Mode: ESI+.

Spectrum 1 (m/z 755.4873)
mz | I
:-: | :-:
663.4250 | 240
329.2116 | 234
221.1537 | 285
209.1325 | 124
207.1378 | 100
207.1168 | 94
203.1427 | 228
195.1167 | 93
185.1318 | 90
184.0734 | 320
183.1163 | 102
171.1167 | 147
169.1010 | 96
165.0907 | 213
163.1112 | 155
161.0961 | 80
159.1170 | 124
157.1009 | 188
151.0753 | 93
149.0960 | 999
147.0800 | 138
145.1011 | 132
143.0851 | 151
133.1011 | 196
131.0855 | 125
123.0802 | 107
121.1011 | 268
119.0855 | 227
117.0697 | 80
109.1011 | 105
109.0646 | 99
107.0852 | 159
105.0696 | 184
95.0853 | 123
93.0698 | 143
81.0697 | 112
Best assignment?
Small ions: 171.1167 C13H15+, 169.1010 C13H13+, 163.1112 C11H15O+, 159.1170 C12H15+, 157.1009 C12H13+, 151.0753 C9H11O2+, 149.0960 C10H13O+, 143.0851 C11H11+, 131.0855 C10H11+, 123.0802 C8H11O+, 121.1011 C9H13+, 119.0855 C9H11+, 117.0697 C9H9+, 109.1011 C8H13+, 109.0646 C7H9O+, 107.0852 C8H11+, 105.0696 C8H9+, 95.0853 C7H11+, 93.0698 C7H9+, 81.0697 C6H9+. No confident formula. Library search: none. Retention 10.5 min.

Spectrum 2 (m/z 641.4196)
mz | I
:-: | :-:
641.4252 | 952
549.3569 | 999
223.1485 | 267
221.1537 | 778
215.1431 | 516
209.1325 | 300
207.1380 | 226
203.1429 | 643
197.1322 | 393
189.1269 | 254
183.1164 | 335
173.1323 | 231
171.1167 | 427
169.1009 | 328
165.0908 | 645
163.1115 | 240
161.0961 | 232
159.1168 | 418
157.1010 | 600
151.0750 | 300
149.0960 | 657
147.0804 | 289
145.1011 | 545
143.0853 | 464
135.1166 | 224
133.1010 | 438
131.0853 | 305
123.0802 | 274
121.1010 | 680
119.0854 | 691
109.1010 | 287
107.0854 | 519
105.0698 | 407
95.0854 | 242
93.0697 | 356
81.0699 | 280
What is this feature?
Small ions: 173.1323 C13H17+, 171.1167 C13H15+, 169.1009 C13H13+, 165.0908 C10H13O2+, 163.1115 C11H15O+, 159.1168 C12H15+, 157.1010 C12H13+, 149.0960 C10H13O+, 143.0853 C11H11+, 135.1166 C10H15+, 131.0853 C10H11+, 123.0802 C8H11O+, 121.1010 C9H13+, 119.0854 C9H11+, 109.1010 C8H13+, 107.0854 C8H11+, 105.0698 C8H9+, 95.0854 C7H11+, 93.0697 C7H9+, 81.0699 C6H9+. No confident formula. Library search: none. Retention 10.6 min.

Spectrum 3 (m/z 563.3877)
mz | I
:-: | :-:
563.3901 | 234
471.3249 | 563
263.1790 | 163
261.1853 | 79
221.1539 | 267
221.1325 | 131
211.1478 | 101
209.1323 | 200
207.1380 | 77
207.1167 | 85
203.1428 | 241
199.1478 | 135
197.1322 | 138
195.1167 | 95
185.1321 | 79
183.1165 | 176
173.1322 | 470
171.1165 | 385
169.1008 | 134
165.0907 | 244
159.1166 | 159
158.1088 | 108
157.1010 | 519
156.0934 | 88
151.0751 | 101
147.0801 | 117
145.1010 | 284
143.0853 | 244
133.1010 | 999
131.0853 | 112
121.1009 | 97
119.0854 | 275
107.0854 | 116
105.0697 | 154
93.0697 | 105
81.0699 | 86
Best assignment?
Small ions: 173.1322 C13H17+, 171.1165 C13H15+, 169.1008 C13H13+, 159.1166 C12H15+, 157.1010 C12H13+, 143.0853 C11H11+, 131.0853 C10H11+, 121.1009 C9H13+, 119.0854 C9H11+, 107.0854 C8H11+, 105.0697 C8H9+, 93.0697 C7H9+, 81.0699 C6H9+. No confident formula. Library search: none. Retention 10.6 min.

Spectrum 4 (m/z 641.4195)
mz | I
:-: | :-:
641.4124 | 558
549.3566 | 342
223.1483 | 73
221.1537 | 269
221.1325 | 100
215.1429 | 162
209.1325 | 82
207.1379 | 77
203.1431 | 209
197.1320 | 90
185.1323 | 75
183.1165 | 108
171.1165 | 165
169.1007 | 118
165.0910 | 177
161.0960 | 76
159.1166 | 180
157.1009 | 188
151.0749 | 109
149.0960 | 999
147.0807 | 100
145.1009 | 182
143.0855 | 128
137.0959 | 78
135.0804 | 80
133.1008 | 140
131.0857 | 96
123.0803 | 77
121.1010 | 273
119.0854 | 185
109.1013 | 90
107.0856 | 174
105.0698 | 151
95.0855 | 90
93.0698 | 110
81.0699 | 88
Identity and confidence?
Small ions: 171.1165 C13H15+, 169.1007 C13H13+, 165.0910 C10H13O2+, 159.1166 C12H15+, 157.1009 C12H13+, 149.0960 C10H13O+, 143.0855 C11H11+, 137.0959 C9H13O+, 135.0804 C9H11O+, 131.0857 C10H11+, 123.0803 C8H11O+, 121.1010 C9H13+, 119.0854 C9H11+, 109.1013 C8H13+, 107.0856 C8H11+, 105.0698 C8H9+, 95.0855 C7H11+, 93.0698 C7H9+, 81.0699 C6H9+. No confident formula. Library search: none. Retention 10.8 min.

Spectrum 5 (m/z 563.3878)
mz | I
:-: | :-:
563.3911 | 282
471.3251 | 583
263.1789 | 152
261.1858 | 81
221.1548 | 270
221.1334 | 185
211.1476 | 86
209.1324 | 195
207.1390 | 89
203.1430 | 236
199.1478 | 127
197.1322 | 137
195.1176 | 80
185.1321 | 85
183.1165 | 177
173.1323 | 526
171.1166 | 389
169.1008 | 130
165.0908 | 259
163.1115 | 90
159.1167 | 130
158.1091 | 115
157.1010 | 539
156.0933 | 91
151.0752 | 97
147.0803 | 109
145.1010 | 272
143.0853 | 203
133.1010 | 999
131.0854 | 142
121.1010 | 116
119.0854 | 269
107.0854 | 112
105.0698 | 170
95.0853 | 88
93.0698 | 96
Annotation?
Small ions: 173.1323 C13H17+, 171.1166 C13H15+, 169.1008 C13H13+, 165.0908 C10H13O2+, 163.1115 C11H15O+, 159.1167 C12H15+, 157.1010 C12H13+, 151.0752 C9H11O2+, 143.0853 C11H11+, 131.0854 C10H11+, 121.1010 C9H13+, 119.0854 C9H11+, 107.0854 C8H11+, 105.0698 C8H9+, 95.0853 C7H11+, 93.0698 C7H9+. No confident formula. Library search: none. Retention 10.8 min.

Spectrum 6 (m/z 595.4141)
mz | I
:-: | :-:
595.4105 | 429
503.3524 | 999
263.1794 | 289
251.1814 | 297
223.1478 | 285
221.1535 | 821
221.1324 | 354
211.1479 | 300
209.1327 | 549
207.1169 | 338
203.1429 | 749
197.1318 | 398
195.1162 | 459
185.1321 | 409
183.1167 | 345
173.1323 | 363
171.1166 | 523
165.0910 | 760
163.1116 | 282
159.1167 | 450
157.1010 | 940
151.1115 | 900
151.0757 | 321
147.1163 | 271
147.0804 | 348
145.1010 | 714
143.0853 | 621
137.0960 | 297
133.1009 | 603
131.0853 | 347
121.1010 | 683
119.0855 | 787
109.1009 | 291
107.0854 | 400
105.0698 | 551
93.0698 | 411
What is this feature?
Small ions: 173.1323 C13H17+, 171.1166 C13H15+, 165.0910 C10H13O2+, 163.1116 C11H15O+, 159.1167 C12H15+, 157.1010 C12H13+, 151.1115 C10H15O+, 151.0757 C9H11O2+, 147.1163 C11H15+, 143.0853 C11H11+, 137.0960 C9H13O+, 131.0853 C10H11+, 121.1010 C9H13+, 119.0855 C9H11+, 109.1009 C8H13+, 107.0854 C8H11+, 105.0698 C8H9+, 93.0698 C7H9+. No confident formula. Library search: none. Retention 10.2 min.

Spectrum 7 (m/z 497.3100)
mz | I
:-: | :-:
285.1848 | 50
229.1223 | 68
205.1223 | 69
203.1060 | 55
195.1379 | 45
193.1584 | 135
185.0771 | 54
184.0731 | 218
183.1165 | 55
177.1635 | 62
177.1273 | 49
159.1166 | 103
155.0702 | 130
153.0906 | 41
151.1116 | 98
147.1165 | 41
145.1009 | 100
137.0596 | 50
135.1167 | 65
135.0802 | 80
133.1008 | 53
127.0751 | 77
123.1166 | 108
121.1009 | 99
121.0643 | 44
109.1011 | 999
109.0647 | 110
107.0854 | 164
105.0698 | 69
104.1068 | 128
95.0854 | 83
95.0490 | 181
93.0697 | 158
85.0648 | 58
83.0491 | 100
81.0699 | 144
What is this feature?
Small ions: 159.1166 C12H15+, 155.0702 C8H11O3+, 151.1116 C10H15O+, 135.1167 C10H15+, 135.0802 C9H11O+, 127.0751 C7H11O2+, 123.1166 C9H15+, 121.1009 C9H13+, 109.1011 C8H13+, 109.0647 C7H9O+, 107.0854 C8H11+, 105.0698 C8H9+, 104.1068 C5H14NO+, 95.0854 C7H11+, 95.0490 C6H7O+, 93.0697 C7H9+, 85.0648 C5H9O+, 83.0491 C5H7O+, 81.0699 C6H9+. No confident formula. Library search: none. Retention 10.2 min.

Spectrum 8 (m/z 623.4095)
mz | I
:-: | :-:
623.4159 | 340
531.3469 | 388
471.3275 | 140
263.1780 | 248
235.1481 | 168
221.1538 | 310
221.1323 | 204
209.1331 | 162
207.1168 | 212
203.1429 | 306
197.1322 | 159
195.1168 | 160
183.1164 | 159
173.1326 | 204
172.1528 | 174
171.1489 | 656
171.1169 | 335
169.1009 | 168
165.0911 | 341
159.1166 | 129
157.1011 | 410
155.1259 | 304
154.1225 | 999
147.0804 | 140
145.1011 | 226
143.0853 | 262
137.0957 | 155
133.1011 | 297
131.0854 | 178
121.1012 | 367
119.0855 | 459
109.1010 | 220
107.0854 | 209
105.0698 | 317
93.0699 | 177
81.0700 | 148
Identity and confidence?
Small ions: 173.1326 C13H17+, 171.1489 C9H19N2O+, 171.1169 C13H15+, 169.1009 C13H13+, 165.0911 C10H13O2+, 159.1166 C12H15+, 157.1011 C12H13+, 154.1225 C9H16NO+, 143.0853 C11H11+, 137.0957 C9H13O+, 131.0854 C10H11+, 121.1012 C9H13+, 119.0855 C9H11+, 109.1010 C8H13+, 107.0854 C8H11+, 105.0698 C8H9+, 93.0699 C7H9+, 81.0700 C6H9+. No confident formula. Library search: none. Retention 10.8 min.

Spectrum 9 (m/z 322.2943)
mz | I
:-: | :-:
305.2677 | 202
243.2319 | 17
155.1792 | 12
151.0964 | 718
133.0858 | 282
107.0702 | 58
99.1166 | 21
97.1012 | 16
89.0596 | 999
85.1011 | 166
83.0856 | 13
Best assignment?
Small ions: 151.0964 C6H15O4+, 107.0702 C4H11O3+, 89.0596 C4H9O2+, 85.1011 C6H13+. No confident formula. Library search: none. Retention 10.7 min.

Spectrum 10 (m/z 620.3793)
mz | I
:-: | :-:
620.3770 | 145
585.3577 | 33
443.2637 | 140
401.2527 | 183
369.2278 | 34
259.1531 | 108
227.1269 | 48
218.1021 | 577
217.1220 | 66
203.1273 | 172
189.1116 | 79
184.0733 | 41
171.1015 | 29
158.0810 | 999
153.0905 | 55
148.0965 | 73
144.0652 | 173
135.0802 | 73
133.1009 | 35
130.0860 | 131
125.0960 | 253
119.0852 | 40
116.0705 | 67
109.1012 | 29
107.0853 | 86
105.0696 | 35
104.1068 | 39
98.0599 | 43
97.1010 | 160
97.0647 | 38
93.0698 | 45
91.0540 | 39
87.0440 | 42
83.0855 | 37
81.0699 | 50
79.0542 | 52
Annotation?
Small ions: 158.0810 C7H12NO3+, 148.0965 C6H14NO3+, 144.0652 C6H10NO3+, 135.0802 C9H11O+, 130.0860 C6H12NO2+, 125.0960 C8H13O+, 116.0705 C5H10NO2+, 107.0853 C8H11+, 97.1010 C7H13+, 81.0699 C6H9+, 79.0542 C6H7+. No confident formula. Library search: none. Retention 10.5 min.

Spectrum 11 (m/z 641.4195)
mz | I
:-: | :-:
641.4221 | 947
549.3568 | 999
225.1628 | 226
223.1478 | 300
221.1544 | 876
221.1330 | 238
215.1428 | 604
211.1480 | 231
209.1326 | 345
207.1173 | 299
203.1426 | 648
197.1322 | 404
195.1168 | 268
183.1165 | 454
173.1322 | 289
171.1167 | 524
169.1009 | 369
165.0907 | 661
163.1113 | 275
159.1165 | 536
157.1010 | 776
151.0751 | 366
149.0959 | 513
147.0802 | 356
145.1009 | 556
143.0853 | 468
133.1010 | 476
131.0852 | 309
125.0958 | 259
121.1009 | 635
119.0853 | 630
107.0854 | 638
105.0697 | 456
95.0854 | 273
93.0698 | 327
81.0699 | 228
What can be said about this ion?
Small ions: 173.1322 C13H17+, 171.1167 C13H15+, 169.1009 C13H13+, 163.1113 C11H15O+, 159.1165 C12H15+, 157.1010 C12H13+, 149.0959 C10H13O+, 143.0853 C11H11+, 131.0852 C10H11+, 125.0958 C8H13O+, 121.1009 C9H13+, 119.0853 C9H11+, 107.0854 C8H11+, 105.0697 C8H9+, 95.0854 C7H11+, 93.0698 C7H9+, 81.0699 C6H9+. No confident formula. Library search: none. Retention 10.5 min.

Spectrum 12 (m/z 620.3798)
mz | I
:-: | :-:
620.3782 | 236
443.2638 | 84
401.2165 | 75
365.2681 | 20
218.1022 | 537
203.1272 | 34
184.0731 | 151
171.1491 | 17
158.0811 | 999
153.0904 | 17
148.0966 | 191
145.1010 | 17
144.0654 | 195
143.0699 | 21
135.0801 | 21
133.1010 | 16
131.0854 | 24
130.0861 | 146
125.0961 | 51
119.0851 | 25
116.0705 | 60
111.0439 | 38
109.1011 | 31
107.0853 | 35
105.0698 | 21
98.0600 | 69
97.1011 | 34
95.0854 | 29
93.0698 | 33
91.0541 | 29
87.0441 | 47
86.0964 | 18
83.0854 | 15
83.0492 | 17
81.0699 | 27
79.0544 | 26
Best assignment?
Small ions: 158.0811 C7H12NO3+, 148.0966 C6H14NO3+, 144.0654 C6H10NO3+, 130.0861 C6H12NO2+, 125.0961 C8H13O+, 116.0705 C5H10NO2+, 98.0600 C5H8NO+. No confident formula. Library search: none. Retention 10.6 min.

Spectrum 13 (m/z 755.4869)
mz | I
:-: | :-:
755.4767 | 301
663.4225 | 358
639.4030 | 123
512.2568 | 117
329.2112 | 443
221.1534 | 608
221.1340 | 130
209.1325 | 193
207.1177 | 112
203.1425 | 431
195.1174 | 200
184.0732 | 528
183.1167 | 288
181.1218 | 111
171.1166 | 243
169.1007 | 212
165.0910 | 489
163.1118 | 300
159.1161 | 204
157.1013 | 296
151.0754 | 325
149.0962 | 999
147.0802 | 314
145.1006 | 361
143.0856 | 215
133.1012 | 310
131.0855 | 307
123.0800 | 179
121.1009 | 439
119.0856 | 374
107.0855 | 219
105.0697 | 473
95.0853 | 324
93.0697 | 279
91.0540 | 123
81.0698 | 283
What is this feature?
Small ions: 171.1166 C13H15+, 169.1007 C13H13+, 165.0910 C10H13O2+, 163.1118 C11H15O+, 159.1161 C12H15+, 157.1013 C12H13+, 151.0754 C9H11O2+, 149.0962 C10H13O+, 143.0856 C11H11+, 131.0855 C10H11+, 123.0800 C8H11O+, 121.1009 C9H13+, 119.0856 C9H11+, 107.0855 C8H11+, 105.0697 C8H9+, 95.0853 C7H11+, 93.0697 C7H9+, 91.0540 C7H7+, 81.0698 C6H9+. No confident formula. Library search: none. Retention 10.2 min.

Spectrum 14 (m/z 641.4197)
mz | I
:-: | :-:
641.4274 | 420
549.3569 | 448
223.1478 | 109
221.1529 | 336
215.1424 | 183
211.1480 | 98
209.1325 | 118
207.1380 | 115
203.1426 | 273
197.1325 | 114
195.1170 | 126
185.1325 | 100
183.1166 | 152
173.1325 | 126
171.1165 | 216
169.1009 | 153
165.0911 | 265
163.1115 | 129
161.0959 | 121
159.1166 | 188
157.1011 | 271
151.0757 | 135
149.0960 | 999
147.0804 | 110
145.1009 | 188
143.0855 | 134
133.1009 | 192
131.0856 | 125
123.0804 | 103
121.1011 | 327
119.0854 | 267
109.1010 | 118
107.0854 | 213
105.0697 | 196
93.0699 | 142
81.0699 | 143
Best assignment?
Small ions: 173.1325 C13H17+, 171.1165 C13H15+, 169.1009 C13H13+, 165.0911 C10H13O2+, 163.1115 C11H15O+, 159.1166 C12H15+, 157.1011 C12H13+, 151.0757 C9H11O2+, 149.0960 C10H13O+, 143.0855 C11H11+, 131.0856 C10H11+, 123.0804 C8H11O+, 121.1011 C9H13+, 119.0854 C9H11+, 109.1010 C8H13+, 107.0854 C8H11+, 105.0697 C8H9+, 93.0699 C7H9+, 81.0699 C6H9+. No confident formula. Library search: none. Retention 10.7 min.

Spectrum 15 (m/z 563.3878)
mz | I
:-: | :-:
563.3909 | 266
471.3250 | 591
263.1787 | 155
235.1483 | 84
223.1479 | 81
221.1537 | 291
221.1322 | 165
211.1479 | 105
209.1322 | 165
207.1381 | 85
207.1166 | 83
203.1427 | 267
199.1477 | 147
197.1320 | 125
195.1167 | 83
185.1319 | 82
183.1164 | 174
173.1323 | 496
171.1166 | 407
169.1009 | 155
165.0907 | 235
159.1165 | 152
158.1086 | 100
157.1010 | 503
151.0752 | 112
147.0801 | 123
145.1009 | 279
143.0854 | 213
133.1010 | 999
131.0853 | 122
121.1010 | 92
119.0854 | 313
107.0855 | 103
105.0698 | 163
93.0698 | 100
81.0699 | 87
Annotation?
Small ions: 173.1323 C13H17+, 171.1166 C13H15+, 169.1009 C13H13+, 159.1165 C12H15+, 157.1010 C12H13+, 151.0752 C9H11O2+, 143.0854 C11H11+, 131.0853 C10H11+, 121.1010 C9H13+, 119.0854 C9H11+, 107.0855 C8H11+, 105.0698 C8H9+, 93.0698 C7H9+, 81.0699 C6H9+. No confident formula. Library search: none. Retention 10.5 min.

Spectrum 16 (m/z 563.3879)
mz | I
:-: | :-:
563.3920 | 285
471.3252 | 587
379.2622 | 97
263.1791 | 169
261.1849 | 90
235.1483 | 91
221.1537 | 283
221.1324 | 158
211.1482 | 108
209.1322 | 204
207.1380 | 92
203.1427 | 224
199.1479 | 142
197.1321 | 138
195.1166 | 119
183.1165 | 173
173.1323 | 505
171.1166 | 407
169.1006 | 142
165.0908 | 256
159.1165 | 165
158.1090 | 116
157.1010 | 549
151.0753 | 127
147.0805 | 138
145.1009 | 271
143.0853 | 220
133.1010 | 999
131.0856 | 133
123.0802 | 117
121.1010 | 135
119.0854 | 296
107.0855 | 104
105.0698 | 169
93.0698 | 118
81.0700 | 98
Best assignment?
Small ions: 173.1323 C13H17+, 171.1166 C13H15+, 169.1006 C13H13+, 159.1165 C12H15+, 157.1010 C12H13+, 151.0753 C9H11O2+, 143.0853 C11H11+, 131.0856 C10H11+, 123.0802 C8H11O+, 121.1010 C9H13+, 119.0854 C9H11+, 107.0855 C8H11+, 105.0698 C8H9+, 93.0698 C7H9+, 81.0700 C6H9+. No confident formula. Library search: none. Retention 10.4 min.
